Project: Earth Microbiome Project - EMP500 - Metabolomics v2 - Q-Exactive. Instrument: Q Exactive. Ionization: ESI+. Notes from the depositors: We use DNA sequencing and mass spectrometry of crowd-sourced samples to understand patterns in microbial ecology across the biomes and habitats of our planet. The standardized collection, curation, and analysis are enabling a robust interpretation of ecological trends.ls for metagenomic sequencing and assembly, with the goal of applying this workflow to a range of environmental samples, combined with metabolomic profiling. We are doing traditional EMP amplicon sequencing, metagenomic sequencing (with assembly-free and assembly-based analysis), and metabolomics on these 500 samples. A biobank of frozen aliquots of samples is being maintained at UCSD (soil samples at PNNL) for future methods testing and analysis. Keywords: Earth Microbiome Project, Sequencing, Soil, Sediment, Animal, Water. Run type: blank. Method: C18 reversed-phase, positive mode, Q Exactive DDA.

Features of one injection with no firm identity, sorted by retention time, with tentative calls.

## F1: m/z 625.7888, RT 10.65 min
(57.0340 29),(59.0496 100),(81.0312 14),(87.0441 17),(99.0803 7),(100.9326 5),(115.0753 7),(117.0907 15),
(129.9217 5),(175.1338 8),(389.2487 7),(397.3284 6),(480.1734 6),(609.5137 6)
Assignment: Low-mass fragments fit 117.0907 C6H13O2+, 115.0753 C6H11O2+, 99.0803 C6H11O+, 87.0441 C4H7O2+, 59.0496 C3H7O+, 57.0340 C3H5O+.

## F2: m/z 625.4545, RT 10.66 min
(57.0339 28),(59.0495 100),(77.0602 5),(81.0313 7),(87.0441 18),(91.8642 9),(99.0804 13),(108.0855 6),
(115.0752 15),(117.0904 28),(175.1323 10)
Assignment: Low-mass fragments fit 115.0752 C6H11O2+, 99.0804 C6H11O+, 87.0441 C4H7O2+, 77.0602 C3H9O2+, 59.0495 C3H7O+, 57.0339 C3H5O+.

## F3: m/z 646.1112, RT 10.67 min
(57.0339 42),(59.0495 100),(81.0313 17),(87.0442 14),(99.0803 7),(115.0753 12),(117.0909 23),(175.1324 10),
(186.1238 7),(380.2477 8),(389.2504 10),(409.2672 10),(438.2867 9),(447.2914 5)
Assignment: Low-mass fragments fit 117.0909 C6H13O2+, 115.0753 C6H11O2+, 99.0803 C6H11O+, 87.0442 C4H7O2+, 59.0495 C3H7O+, 57.0339 C3H5O+.

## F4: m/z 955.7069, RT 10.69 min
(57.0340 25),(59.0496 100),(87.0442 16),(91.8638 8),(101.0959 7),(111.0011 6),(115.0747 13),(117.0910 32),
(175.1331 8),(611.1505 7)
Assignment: Low-mass fragments fit 117.0910 C6H13O2+, 101.0959 C6H13O+, 87.0442 C4H7O2+, 59.0496 C3H7O+, 57.0340 C3H5O+.

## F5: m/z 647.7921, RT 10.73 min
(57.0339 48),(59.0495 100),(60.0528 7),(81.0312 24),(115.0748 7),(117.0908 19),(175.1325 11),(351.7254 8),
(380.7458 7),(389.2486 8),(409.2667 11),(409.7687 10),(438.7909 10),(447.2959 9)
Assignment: Low-mass fragments fit 117.0908 C6H13O2+, 115.0748 C6H11O2+, 59.0495 C3H7O+, 57.0339 C3H5O+.

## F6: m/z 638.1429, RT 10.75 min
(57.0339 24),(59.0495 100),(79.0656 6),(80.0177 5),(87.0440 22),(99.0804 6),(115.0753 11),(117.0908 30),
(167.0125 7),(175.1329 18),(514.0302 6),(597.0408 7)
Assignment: Low-mass fragments fit 117.0908 C6H13O2+, 115.0753 C6H11O2+, 99.0804 C6H11O+, 87.0440 C4H7O2+, 59.0495 C3H7O+, 57.0339 C3H5O+.

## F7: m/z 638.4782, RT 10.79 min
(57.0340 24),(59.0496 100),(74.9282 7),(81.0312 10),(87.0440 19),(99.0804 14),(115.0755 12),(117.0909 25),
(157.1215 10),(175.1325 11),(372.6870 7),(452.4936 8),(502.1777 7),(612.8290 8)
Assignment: Formula candidates: C40H64NO5+ (62% of fragment height). If C40H64NO5+: fragments: 175.1325 C9H19O3+, 157.1215 C9H17O2+, 117.0909 C6H13O2+, 115.0755 C6H11O2+, 99.0804 C6H11O+, 87.0440 C4H7O2+, 59.0496 C3H7O+, 57.0340 C3H5O+.

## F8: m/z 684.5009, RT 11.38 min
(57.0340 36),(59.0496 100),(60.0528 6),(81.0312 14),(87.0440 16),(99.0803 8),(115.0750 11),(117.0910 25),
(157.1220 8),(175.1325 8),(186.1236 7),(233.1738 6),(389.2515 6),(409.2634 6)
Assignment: Low-mass fragments fit 157.1220 C9H17O2+, 117.0910 C6H13O2+, 115.0750 C6H11O2+, 99.0803 C6H11O+, 87.0440 C4H7O2+, 59.0496 C3H7O+, 57.0340 C3H5O+.

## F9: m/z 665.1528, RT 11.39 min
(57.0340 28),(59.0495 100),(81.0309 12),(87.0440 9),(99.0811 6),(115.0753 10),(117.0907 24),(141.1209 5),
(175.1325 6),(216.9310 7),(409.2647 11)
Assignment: Low-mass fragments fit 117.0907 C6H13O2+, 115.0753 C6H11O2+, 87.0440 C4H7O2+, 59.0495 C3H7O+, 57.0340 C3H5O+.
